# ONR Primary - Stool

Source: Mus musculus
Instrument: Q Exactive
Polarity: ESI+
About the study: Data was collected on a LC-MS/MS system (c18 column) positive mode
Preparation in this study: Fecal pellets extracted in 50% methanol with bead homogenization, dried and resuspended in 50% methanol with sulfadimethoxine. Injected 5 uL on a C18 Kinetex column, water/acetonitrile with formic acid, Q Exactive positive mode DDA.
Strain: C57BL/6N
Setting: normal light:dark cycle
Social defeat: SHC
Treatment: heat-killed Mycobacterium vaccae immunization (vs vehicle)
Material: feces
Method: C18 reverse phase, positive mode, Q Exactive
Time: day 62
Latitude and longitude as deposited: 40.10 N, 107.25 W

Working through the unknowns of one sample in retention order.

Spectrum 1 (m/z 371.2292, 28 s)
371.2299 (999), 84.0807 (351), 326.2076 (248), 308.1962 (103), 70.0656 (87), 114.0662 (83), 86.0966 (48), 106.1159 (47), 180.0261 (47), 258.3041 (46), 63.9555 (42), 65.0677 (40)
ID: Best ion formula, uncertain: C17H31N4O5+. This ion alone may not settle the call.
Peaks: 371.2299 precursor; 326.2076 C16H28N3O4+; 114.0662 C4H8N3O+; 86.0966 C5H12N+; 84.0807 C5H10N+; 70.0656 C4H8N+

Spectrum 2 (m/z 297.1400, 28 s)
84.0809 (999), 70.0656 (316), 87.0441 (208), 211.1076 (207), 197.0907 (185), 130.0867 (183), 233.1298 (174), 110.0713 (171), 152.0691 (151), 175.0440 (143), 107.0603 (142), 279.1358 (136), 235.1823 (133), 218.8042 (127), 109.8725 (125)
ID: Low-mass fragments fit 130.0867 C6H12NO2+, 107.0603 C6H7N2+, 87.0441 C4H7O2+, 84.0809 C5H10N+, 70.0656 C4H8N+. Possible markers: 84.0809 (lysine or pipecolate immonium), 70.0656 (proline immonium).

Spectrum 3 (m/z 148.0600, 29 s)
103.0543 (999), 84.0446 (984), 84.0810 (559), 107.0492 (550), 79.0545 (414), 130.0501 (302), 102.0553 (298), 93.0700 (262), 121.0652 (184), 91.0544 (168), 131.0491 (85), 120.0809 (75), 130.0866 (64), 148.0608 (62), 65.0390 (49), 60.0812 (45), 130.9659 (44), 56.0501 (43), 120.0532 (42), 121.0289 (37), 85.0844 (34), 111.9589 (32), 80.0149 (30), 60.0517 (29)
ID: Composition C5H10NO4+; not identified further.
